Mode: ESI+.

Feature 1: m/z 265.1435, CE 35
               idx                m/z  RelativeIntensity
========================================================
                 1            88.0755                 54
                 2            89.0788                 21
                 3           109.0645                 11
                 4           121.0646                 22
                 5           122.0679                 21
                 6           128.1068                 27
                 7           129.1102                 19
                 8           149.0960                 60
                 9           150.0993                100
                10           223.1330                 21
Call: Best ion formula, uncertain: C15H21O4+. Much of the strong signal is not assigned to this ion. The spectrum may be mixed. Observed at 9.7 min.

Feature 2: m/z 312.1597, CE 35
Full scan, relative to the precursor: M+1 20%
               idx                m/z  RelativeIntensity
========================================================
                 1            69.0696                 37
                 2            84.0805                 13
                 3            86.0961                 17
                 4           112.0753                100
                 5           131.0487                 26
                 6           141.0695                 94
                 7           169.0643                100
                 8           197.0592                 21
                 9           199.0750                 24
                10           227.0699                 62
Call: Tentatively Piperettine, O=C(C=CC=CC=Cc1ccc2c(c1)OCO2)N1CCCCC1 or a related isomer (C19H21NO3, [M+H]+). Likely class: Benzodioxoles. Confidence 0.53. Observed at 9.4 min.
Peaks: m/z 227.0699 C14H11O3+ (C5H11N lost) | m/z 199.0750 C13H11O2+ | m/z 197.0592 C13H9O2+ | m/z 169.0643 C12H9O+ | m/z 141.0695 C11H9+ | m/z 131.0487 C9H7O+ | m/z 112.0753 C6H10NO+ | m/z 86.0961 C5H12N+ | m/z 84.0805 C5H10N+ | m/z 69.0696 C5H9+
Structure candidates for C19H21NO3 [M+H]+, most likely first: 41% Piperettine, O=C(C=CC=CC=Cc1ccc2c(c1)OCO2)N1CCCCC1 | 59% something else

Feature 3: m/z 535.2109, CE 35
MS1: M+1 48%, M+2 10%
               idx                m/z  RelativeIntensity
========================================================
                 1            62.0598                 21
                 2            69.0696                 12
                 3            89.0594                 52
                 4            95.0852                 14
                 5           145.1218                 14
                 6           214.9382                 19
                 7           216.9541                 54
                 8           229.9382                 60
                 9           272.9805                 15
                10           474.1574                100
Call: Small ions: 145.1218 C8H17O2+, 95.0852 C7H11+, 89.0594 C4H9O2+, 69.0696 C5H9+, 62.0598 C2H8NO+. Commonly read as 89.0594 (polyethylene glycol unit), though other structures fit. No formula scored well. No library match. Observed at 9.9 min.

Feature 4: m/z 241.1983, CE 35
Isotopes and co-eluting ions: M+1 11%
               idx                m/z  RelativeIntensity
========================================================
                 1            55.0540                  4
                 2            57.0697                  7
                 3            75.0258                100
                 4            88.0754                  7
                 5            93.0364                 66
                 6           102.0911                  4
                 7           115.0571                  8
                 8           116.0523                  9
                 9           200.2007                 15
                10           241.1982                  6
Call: Small ions: 88.0754 C4H10NO+, 57.0697 C4H9+. No formula scored well. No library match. Observed at 9.8 min.

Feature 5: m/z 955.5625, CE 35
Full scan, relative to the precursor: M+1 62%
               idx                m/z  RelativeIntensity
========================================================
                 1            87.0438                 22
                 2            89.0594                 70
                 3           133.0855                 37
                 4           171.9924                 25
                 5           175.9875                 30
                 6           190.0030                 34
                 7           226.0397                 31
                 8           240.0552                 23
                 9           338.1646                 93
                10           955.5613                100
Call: Small ions: 133.0855 C6H13O3+, 89.0594 C4H9O2+, 87.0438 C4H7O2+. Commonly read as 133.0855 (polyethylene glycol unit), 89.0594 (polyethylene glycol unit), though other structures fit. No formula scored well. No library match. Observed at 11.0 min.

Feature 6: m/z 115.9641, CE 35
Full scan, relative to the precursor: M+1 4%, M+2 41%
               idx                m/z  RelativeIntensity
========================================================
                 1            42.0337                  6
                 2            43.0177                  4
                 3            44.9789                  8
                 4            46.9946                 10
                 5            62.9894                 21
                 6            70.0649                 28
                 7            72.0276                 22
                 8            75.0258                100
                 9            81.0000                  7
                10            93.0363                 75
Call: No formula scored well. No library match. Observed at 9.2 min.

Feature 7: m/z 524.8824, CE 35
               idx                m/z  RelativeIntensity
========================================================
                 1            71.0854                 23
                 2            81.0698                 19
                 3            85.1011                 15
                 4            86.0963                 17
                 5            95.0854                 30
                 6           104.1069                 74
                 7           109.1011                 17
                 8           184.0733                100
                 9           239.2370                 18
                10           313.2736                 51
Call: Reads as multiply charged ion. This ion alone may not settle the call. Confidence 0.90. The spectrum may be mixed. Observed at 11.1 min.

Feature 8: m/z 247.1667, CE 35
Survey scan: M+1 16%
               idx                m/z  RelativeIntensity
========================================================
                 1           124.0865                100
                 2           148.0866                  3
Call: Best ion formula, uncertain: C12H19N6+. Confidence 0.74. Observed at 10.6 min.
Peaks: m/z 124.0865 C6H10N3+

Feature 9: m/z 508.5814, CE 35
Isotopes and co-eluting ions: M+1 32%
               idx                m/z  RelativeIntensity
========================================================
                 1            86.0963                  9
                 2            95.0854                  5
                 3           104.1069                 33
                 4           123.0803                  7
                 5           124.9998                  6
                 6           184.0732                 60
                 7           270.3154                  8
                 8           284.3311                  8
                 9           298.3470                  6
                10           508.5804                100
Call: Small ions: 123.0803 C8H11O+, 104.1069 C5H14NO+, 95.0854 C7H11+, 86.0963 C5H12N+. Commonly read as 104.1069 (choline), though other structures fit. No formula scored well. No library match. Observed at 10.9 min.

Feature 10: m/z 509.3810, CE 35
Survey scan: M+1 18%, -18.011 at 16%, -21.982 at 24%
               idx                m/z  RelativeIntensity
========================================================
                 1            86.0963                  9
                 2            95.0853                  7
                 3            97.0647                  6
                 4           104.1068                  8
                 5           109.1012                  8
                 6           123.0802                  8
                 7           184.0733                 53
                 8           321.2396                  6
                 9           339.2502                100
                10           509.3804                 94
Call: Small ions: 123.0802 C8H11O+, 109.1012 C8H13+, 104.1068 C5H14NO+, 97.0647 C6H9O+, 95.0853 C7H11+, 86.0963 C5H12N+. No formula scored well. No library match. Observed at 11.1 min.

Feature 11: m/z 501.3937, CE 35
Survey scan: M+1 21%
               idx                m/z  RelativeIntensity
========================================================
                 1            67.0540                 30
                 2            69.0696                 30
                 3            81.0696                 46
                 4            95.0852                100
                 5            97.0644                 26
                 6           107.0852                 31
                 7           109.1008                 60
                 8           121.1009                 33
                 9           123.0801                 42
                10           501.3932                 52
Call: Small ions: 123.0801 C8H11O+, 121.1009 C9H13+, 109.1008 C8H13+, 107.0852 C8H11+, 97.0644 C6H9O+, 95.0852 C7H11+, 81.0696 C6H9+, 69.0696 C5H9+, 67.0540 C5H7+. No formula scored well. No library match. Observed at 10.6 min.

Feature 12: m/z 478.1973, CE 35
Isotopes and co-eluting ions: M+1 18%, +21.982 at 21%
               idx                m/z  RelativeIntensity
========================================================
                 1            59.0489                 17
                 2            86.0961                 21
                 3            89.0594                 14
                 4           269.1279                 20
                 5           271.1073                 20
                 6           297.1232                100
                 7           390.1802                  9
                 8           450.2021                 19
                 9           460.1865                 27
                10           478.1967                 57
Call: Best ion formula, uncertain: C26H28N3O6+. Confidence 0.76. Observed at 8.7 min.
Peaks: m/z 478.1967 C26H28N3O6+ precursor | m/z 460.1865 C26H26N3O5+ (H2O lost) | m/z 450.2021 C25H28N3O5+ (CO lost) | m/z 390.1802 C23H24N3O3+ (C3H4O3 lost) | m/z 297.1232 C17H17N2O3+ | m/z 271.1073 C15H15N2O3+ | m/z 269.1279 C16H17N2O2+ | m/z 86.0961 C5H12N+ | m/z 59.0489 C3H7O+

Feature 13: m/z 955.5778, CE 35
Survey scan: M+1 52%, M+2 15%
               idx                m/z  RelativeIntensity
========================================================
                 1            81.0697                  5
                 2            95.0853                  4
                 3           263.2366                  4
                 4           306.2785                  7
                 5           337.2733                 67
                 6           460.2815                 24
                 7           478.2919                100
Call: Best ion formula, uncertain: C46H89N2O14P2+. Likely class: Glycerophospholipids. Confidence 0.82. Observed at 9.9 min.
Peaks: m/z 478.2919 C23H45NO7P+ | m/z 460.2815 C23H43NO6P+ | m/z 337.2733 C21H37O3+ | m/z 306.2785 C20H36NO+ | m/z 263.2366 C18H31O+ | m/z 81.0697 C6H9+

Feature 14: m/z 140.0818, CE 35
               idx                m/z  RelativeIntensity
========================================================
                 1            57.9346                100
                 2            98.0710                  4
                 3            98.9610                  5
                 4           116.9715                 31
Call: Ion C6H10N3O+, likely [M+H]+ of C6H9N3O; structure open. Much of the strong signal is not assigned to this ion. Observed at 11.3 min.

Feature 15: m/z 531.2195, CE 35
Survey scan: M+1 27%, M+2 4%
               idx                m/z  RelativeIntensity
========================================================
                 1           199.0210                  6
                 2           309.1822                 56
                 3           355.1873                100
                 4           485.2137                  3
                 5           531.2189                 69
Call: Ion C26H36NaO10+, likely [M+Na]+ of C26H36O10; structure open. Confidence 0.88. Observed at 9.0 min.
Peaks: m/z 531.2189 C26H36NaO10+ precursor | m/z 355.1873 C20H28NaO4+ | m/z 309.1822 C19H26NaO2+ | m/z 199.0210 C6H8NaO6+

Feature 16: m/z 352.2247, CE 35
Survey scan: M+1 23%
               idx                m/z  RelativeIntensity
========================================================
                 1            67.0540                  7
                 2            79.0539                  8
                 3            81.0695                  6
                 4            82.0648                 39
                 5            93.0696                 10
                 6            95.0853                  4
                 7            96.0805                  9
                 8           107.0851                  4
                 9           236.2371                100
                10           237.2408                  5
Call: The ion is C16H35NO5P+. Much of the strong signal is not assigned to this ion. Observed at 8.9 min.

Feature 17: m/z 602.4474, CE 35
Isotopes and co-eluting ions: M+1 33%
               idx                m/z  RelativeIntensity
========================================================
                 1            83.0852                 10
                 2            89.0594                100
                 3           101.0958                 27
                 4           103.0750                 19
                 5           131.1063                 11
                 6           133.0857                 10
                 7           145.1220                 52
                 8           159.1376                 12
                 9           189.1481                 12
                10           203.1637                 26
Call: Ion C29H64NO11+, likely [M+NH4]+ of C29H60O11; structure open. Confidence 0.89. Observed at 9.2 min.
Peaks: m/z 203.1637 C11H23O3+ | m/z 189.1481 C10H21O3+ | m/z 159.1376 C9H19O2+ | m/z 145.1220 C8H17O2+ | m/z 133.0857 C6H13O3+ | m/z 131.1063 C7H15O2+ | m/z 103.0750 C5H11O2+ | m/z 101.0958 C6H13O+ | m/z 89.0594 C4H9O2+ | m/z 83.0852 C6H11+

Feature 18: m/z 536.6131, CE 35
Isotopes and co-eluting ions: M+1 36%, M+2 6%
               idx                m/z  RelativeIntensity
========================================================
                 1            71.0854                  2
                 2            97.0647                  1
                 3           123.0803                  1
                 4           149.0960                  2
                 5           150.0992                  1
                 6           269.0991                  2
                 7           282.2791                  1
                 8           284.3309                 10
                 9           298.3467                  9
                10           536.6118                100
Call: Best ion formula, uncertain: C37H78N+. Confidence 0.89. Observed at 11.2 min.
Peaks: m/z 536.6118 C37H78N+ precursor | m/z 298.3467 C20H44N+ | m/z 284.3309 C19H42N+ | m/z 71.0854 C5H11+
Structure candidates, most likely first: 21% N-methyl-N-octadecyloctadecan-1-amine, CCCCCCCCCCCCCCCCCCN(C)CCCCCCCCCCCCCCCCCC as [M+H]+ | 11% heptadecyl-dimethyl-octadecylazanium, CCCCCCCCCCCCCCCCCC[N+](C)(C)CCCCCCCCCCCCCCCCC as [M]+ | 68% something else

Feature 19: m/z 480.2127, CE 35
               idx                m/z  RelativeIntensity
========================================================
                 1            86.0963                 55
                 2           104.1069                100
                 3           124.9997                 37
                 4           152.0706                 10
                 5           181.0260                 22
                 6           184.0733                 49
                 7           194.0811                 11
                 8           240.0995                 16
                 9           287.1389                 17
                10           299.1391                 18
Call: Small ions: 152.0706 C8H10NO2+, 104.1069 C5H14NO+, 86.0963 C5H12N+. Commonly read as 104.1069 (choline), though other structures fit. No formula scored well. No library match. The spectrum may be mixed. Observed at 9.1 min.

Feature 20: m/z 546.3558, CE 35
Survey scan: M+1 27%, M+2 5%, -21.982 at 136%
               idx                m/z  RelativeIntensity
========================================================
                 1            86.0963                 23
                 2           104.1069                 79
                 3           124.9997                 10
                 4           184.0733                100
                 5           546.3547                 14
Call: A weak lead: LPC 20:3, C28H52NO7P, [M+H]+. Confidence 0.62. Observed at 10.8 min.
Peaks: m/z 546.3547 C28H53NO7P+ precursor | m/z 184.0733 C5H15NO4P+ | m/z 124.9997 C2H6O4P+ | m/z 104.1069 C5H14NO+ | m/z 86.0963 C5H12N+

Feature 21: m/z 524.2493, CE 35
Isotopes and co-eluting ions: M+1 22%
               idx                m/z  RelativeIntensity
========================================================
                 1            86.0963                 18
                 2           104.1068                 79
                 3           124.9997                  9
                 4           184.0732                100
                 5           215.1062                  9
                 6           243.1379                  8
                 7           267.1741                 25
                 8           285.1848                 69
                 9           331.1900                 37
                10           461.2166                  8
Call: Small ions: 104.1068 C5H14NO+, 86.0963 C5H12N+. Commonly read as 104.1068 (choline), though other structures fit. No formula scored well. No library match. Observed at 8.7 min.

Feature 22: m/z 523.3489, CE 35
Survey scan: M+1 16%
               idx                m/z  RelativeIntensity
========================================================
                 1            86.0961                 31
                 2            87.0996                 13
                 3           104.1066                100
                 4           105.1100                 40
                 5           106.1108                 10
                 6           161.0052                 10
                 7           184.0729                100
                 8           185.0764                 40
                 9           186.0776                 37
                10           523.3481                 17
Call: Small ions: 104.1066 C5H14NO+, 86.0961 C5H12N+. Commonly read as 104.1066 (choline), though other structures fit. No formula scored well. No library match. Observed at 10.3 min.

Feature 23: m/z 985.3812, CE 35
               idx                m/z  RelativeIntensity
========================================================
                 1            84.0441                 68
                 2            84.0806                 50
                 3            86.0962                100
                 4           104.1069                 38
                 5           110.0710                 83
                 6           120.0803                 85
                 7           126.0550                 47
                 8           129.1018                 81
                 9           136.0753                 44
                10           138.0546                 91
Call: Small ions: 138.0546 C7H8NO2+, 136.0753 C8H10NO+, 129.1018 C6H13N2O+, 126.0550 C6H8NO2+, 120.0803 C8H10N+, 110.0710 C5H8N3+, 104.1069 C5H14NO+, 86.0962 C5H12N+, 84.0806 C5H10N+, 84.0441 C4H6NO+. Commonly read as 136.0753 (tyrosine immonium), 120.0803 (phenylalanine immonium), 110.0710 (histidine immonium), though other structures fit. No formula scored well. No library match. Observed at 8.8 min.

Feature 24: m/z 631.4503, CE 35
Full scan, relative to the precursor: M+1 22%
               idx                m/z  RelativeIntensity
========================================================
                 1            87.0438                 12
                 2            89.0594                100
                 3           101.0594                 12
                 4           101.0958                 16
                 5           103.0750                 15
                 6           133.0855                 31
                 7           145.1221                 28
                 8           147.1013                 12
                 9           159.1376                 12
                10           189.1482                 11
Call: Reads as multiply charged ion. This ion alone may not settle the call. Confidence 0.90. Observed at 9.8 min.

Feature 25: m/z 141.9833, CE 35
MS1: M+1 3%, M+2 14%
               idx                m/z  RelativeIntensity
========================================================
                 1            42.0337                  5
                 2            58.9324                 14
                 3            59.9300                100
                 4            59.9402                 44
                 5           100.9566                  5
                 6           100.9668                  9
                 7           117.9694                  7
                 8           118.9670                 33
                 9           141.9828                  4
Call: Reads as inorganic or metal-containing ion. Confidence 0.80. Observed at 9.9 min.

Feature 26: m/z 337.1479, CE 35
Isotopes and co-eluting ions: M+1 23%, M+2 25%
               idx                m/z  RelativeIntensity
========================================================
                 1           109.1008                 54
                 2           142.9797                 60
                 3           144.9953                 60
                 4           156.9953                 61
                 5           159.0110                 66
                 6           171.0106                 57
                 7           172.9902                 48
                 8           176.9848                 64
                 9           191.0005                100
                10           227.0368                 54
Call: Small ions: 109.1008 C8H13+. No formula scored well. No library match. Observed at 10.7 min.

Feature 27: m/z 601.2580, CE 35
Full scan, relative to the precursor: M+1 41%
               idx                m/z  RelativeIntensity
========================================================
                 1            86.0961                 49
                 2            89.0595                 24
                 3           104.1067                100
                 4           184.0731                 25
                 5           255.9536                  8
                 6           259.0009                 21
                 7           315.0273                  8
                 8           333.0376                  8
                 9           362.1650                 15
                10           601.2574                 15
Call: Small ions: 104.1067 C5H14NO+, 89.0595 C4H9O2+, 86.0961 C5H12N+. Commonly read as 104.1067 (choline), 89.0595 (polyethylene glycol unit), though other structures fit. Ranked ion formulas (unconfirmed): C31H41N2O8S+ (score 0.33, explains 90%). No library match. Observed at 10.2 min.

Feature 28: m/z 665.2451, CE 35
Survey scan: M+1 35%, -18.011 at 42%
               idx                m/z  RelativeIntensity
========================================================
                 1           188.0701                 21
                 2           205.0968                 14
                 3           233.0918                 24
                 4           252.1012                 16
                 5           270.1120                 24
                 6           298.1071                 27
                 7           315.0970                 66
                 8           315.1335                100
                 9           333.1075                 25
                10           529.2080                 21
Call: Ranked ion formulas (unconfirmed): C33H37N4O11+ (score 0.14, explains 97%). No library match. Observed at 8.7 min.

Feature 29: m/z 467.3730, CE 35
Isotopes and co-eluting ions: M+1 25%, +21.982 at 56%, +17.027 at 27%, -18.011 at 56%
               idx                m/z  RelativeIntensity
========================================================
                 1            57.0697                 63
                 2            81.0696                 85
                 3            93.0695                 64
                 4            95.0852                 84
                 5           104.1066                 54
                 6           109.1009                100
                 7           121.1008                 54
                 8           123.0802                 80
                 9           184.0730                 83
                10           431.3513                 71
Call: Losses from the precursor: 2 H2O to 431.3513. Small ions: 123.0802 C8H11O+, 121.1008 C9H13+, 109.1009 C8H13+, 104.1066 C5H14NO+, 95.0852 C7H11+, 93.0695 C7H9+, 81.0696 C6H9+, 57.0697 C4H9+. Commonly read as 104.1066 (choline), though other structures fit. No formula scored well. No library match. Observed at 10.7 min.

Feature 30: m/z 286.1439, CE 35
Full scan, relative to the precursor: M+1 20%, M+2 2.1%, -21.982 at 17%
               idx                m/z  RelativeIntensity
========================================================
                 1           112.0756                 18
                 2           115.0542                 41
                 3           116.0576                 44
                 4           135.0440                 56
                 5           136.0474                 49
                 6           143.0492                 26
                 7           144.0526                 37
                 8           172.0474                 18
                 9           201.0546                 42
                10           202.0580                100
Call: The ion is C17H20NO3+. Much of the strong signal is not assigned to this ion. Observed at 9.0 min.

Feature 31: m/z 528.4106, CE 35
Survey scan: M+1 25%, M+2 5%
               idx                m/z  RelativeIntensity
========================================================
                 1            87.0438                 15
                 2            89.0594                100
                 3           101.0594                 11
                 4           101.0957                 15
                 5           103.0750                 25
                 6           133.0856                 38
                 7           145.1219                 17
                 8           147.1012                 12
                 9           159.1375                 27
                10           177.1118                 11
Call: Best ion formula, uncertain: C26H58NO9+. Confidence 0.59. Observed at 9.6 min.
Peaks: m/z 177.1118 C8H17O4+ | m/z 159.1375 C9H19O2+ | m/z 147.1012 C7H15O3+ | m/z 145.1219 C8H17O2+ | m/z 133.0856 C6H13O3+ | m/z 103.0750 C5H11O2+ | m/z 101.0957 C6H13O+ | m/z 101.0594 C5H9O2+ | m/z 89.0594 C4H9O2+ | m/z 87.0438 C4H7O2+
Structure candidates for C26H54O9 [M+NH4]+, most likely first: 39% CCCCCCCCCCOCCOCCOCCOCCOCCOCCOCCOCCO | 61% something else

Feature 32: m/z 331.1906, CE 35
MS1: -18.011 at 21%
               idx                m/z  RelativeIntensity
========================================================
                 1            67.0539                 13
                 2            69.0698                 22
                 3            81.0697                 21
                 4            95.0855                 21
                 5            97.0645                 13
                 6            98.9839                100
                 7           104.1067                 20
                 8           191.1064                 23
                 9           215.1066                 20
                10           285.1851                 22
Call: Losses from the precursor: CH2O2 to 285.1851. Small ions: 104.1067 C5H14NO+, 97.0645 C6H9O+, 95.0855 C7H11+, 81.0697 C6H9+, 69.0698 C5H9+, 67.0539 C5H7+. Commonly read as 104.1067 (choline), though other structures fit. No formula scored well. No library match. Observed at 8.7 min.

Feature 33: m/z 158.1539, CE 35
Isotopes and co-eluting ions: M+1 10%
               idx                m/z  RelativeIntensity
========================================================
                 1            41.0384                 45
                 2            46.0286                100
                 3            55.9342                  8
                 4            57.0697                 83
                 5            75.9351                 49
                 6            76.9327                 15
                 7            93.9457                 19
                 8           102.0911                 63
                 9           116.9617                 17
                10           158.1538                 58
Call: Best ion formula, uncertain: C9H20NO+. The call may need more than this one scan. Confidence 0.83. Observed at 8.7 min.
Peaks: m/z 158.1538 C9H20NO+ precursor | m/z 102.0911 C5H12NO+ (C4H8 lost) | m/z 57.0697 C4H9+ | m/z 46.0286 CH4NO+ | m/z 41.0384 C3H5+

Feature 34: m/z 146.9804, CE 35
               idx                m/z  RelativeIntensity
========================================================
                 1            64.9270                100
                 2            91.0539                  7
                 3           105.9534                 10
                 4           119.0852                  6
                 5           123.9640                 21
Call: No formula scored well. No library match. Observed at 10.6 min.

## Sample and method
Species: Homo sapiens
Acquired on: Thermo Orbitrap Fusion Lumos Tribrid
Time: day 28 after CAR T infusion
Treatment: CD19 CAR T cell therapy
Material: bone marrow serum
Method: reversed-phase positive
Clinical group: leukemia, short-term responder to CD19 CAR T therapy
This injection: outcome: Short term responders
Study: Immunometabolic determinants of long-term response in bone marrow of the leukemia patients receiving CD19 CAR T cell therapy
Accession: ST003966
